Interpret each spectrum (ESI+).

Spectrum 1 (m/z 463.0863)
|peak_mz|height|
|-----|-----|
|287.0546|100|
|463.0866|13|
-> Neutral losses: C6H8O6 to 287.0546. Tentative composition C21H19O12+. Likely class: Flavonoids. This scan alone may not settle the call.
Chance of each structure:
  Scutellarein-7-glucuronide, O=C(O)C1OC(Oc2cc3oc(-c4ccc(O)cc4)cc(=O)c3c(O)c2O)C(O)C(O)C1O as [M+H]+: 0.11
  O=C(O)C1OC(Oc2cc3c(O)cc(O)cc3[o+]c2-c2ccc(O)c(O)c2)C(O)C(O)C1O as [M]+: 0.04
  Luteolin 7-glucuronide, O=C(O)C1OC(Oc2cc(O)c3c(=O)cc(-c4ccc(O)c(O)c4)oc3c2)C(O)C(O)C1O as [M+H]+: 0.03
  O=C(O)C1OC(Oc2cc(O)c3c(=O)cc(-c4cccc(O)c4O)oc3c2)C(O)C(O)C1O as [M+H]+: 0.03
  something else: 0.79

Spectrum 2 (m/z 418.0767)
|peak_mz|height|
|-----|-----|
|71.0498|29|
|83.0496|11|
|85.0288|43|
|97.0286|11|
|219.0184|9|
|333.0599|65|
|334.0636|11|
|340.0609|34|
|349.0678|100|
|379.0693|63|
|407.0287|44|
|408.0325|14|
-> Low-mass fragments fit 97.0286 C5H5O2+, 85.0288 C4H5O2+, 83.0496 C5H7O+.

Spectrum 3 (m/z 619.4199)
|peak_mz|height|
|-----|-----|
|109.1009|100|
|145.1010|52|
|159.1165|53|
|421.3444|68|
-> Ion C36H59O8+, likely [M+H]+ of C36H58O8; structure open.
Chance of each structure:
  Momordicoside I, CC(CC=CC(C)(C)O)C1CCC2(C)C3C=CC45OCC3(CCC12C)C4CCC(OC1OC(CO)C(O)C(O)C1O)C5(C)C as [M+H]+: 0.38
  CC(=CCCC(C)C1C(O)CC2(C)C3CCC4C(C)(C)C(O)CC(O)C45CC35CCC12C)COC1OC(CO)C(O)C(O)C1O as [M+H-H2O]+: 0.06
  something else: 0.56

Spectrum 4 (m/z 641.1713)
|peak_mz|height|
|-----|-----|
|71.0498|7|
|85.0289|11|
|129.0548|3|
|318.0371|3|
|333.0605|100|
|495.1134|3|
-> [M+H]+ of C28H32O17; probably laricitrin 3-O-rutinoside, COc1cc(-c2oc3cc(O)cc(O)c3c(=O)c2OC2OC(COC3OC(C)C(O)C(O)C3O)C(O)C(O)C2O)cc(O)c1O or a near isomer. Likely class: Flavonoids.

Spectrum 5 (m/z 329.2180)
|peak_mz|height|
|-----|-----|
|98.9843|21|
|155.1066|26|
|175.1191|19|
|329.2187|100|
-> Tentative composition C15H29N4O4+.
Chance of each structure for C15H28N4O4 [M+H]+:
  N=C(N)NCCCC(NC(=O)CCCCCCCC=O)C(=O)O (in silico): 0.10
  something else: 0.90

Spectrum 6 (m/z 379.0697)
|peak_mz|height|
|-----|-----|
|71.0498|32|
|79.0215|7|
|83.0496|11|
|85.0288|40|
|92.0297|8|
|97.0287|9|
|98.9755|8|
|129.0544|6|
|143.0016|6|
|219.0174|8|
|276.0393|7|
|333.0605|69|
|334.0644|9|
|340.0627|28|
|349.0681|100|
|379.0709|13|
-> Low-mass fragments fit 97.0287 C5H5O2+, 85.0288 C4H5O2+, 83.0496 C5H7O+.

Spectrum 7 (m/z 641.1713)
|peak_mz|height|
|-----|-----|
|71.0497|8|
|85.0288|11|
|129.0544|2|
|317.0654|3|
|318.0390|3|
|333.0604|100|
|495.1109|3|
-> [M+H]+ of C28H32O17; probably laricitrin 3-O-rutinoside, COc1cc(-c2oc3cc(O)cc(O)c3c(=O)c2OC2OC(COC3OC(C)C(O)C(O)C3O)C(O)C(O)C2O)cc(O)c1O or a near isomer. Likely class: Flavonoids.

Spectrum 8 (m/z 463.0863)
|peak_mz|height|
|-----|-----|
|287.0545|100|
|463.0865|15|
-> Neutral losses: C6H8O6 to 287.0545. Tentative composition C21H19O12+. Likely class: Flavonoids. This scan alone may not settle the call.
Chance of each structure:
  Scutellarein-7-glucuronide, O=C(O)C1OC(Oc2cc3oc(-c4ccc(O)cc4)cc(=O)c3c(O)c2O)C(O)C(O)C1O as [M+H]+: 0.11
  O=C(O)C1OC(Oc2cc3c(O)cc(O)cc3[o+]c2-c2ccc(O)c(O)c2)C(O)C(O)C1O as [M]+: 0.04
  Luteolin 7-glucuronide, O=C(O)C1OC(Oc2cc(O)c3c(=O)cc(-c4ccc(O)c(O)c4)oc3c2)C(O)C(O)C1O as [M+H]+: 0.03
  O=C(O)C1OC(Oc2cc(O)c3c(=O)cc(-c4cccc(O)c4O)oc3c2)C(O)C(O)C1O as [M+H]+: 0.03
  something else: 0.79

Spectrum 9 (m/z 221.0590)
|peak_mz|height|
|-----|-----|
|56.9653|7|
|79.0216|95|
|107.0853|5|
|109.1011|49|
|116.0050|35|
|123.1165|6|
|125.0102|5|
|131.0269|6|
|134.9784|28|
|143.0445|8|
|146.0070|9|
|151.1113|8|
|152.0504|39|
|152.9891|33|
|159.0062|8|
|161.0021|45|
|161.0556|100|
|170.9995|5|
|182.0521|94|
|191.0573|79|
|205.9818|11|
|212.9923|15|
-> Low-mass fragments fit 109.1011 C8H13+, 107.0853 C8H11+.

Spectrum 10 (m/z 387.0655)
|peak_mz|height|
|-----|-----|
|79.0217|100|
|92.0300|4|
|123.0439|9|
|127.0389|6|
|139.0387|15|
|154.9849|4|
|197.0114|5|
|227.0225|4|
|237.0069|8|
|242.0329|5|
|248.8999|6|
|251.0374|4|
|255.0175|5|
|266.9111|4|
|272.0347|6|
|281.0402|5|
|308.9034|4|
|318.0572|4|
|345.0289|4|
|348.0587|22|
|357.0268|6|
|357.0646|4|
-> Low-mass fragments fit 139.0387 C7H7O3+, 127.0389 C6H7O3+, 123.0439 C7H7O2+.

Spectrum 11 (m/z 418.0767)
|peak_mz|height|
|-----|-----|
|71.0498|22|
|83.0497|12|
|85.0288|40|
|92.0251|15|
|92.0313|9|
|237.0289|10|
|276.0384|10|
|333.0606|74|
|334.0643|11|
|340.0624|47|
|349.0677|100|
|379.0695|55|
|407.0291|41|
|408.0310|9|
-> Low-mass fragments fit 85.0288 C4H5O2+, 83.0497 C5H7O+.

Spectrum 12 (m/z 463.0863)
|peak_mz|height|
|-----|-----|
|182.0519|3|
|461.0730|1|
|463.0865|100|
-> Tentative composition C21H19O12+. This scan alone may not settle the call.

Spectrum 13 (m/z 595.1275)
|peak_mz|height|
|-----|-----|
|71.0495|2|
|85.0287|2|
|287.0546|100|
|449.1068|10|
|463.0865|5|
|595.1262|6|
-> Tentative composition C26H27O16+.

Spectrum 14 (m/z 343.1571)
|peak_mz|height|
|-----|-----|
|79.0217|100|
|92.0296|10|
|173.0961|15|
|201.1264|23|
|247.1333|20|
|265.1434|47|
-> Tentative formulas, best first: C17H27O5S+ (score 0.25, explains 76%).

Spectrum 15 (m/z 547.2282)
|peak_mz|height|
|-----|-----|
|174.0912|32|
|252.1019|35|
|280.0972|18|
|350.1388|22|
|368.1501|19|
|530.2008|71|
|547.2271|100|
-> Neutral losses: NH3 to 530.2008. Tentative composition C27H35N2O10+.

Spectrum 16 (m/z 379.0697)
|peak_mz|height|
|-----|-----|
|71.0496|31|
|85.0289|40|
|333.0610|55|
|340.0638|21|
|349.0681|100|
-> Low-mass fragments fit 85.0289 C4H5O2+, 71.0496 C4H7O+.

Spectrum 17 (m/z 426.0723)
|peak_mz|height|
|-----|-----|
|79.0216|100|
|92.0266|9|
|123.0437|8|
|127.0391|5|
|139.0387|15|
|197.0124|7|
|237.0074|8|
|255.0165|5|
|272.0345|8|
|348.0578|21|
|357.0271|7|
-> Low-mass fragments fit 139.0387 C7H7O3+, 127.0391 C6H7O3+, 123.0437 C7H7O2+.

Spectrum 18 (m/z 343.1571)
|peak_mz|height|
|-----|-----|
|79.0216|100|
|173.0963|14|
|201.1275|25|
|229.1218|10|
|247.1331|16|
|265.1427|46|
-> Tentative formulas, best first: C17H27O5S+ (score 0.89, explains 100%).

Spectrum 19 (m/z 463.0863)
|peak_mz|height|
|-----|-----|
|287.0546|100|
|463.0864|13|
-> Neutral losses: C6H8O6 to 287.0546. Tentative composition C21H19O12+. Likely class: Flavonoids.
Chance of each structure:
  Scutellarein-7-glucuronide, O=C(O)C1OC(Oc2cc3oc(-c4ccc(O)cc4)cc(=O)c3c(O)c2O)C(O)C(O)C1O as [M+H]+: 0.16
  O=C(O)C1OC(Oc2cc3c(O)cc(O)cc3[o+]c2-c2ccc(O)c(O)c2)C(O)C(O)C1O as [M]+: 0.05
  Luteolin 7-glucuronide, O=C(O)C1OC(Oc2cc(O)c3c(=O)cc(-c4ccc(O)c(O)c4)oc3c2)C(O)C(O)C1O as [M+H]+: 0.04
  O=C(O)C1OC(Oc2cc(O)c3c(=O)cc(-c4cccc(O)c4O)oc3c2)C(O)C(O)C1O as [M+H]+: 0.04
  O=C(O)C1OC(Oc2c(-c3ccc(O)c(O)c3)oc3cccc(O)c3c2=O)C(O)C(O)C1O as [M+H]+: 0.03
  something else: 0.68

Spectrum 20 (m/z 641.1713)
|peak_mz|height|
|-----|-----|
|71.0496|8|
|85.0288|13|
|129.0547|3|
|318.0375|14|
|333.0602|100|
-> [M+H]+ of C28H32O17; probably laricitrin 3-O-rutinoside, COc1cc(-c2oc3cc(O)cc(O)c3c(=O)c2OC2OC(COC3OC(C)C(O)C(O)C3O)C(O)C(O)C2O)cc(O)c1O or a near isomer. Likely class: Flavonoids.

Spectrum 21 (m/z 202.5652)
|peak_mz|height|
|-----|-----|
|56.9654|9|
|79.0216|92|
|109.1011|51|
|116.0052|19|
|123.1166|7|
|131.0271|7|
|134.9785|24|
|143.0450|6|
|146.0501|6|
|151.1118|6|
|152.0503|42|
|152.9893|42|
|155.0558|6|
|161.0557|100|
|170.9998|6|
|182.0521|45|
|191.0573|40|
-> No confident match or formula.

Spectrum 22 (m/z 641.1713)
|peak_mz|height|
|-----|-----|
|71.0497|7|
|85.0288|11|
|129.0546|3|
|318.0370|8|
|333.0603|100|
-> [M+H]+ of C28H32O17; probably laricitrin 3-O-rutinoside, COc1cc(-c2oc3cc(O)cc(O)c3c(=O)c2OC2OC(COC3OC(C)C(O)C(O)C3O)C(O)C(O)C2O)cc(O)c1O or a near isomer. Likely class: Flavonoids.
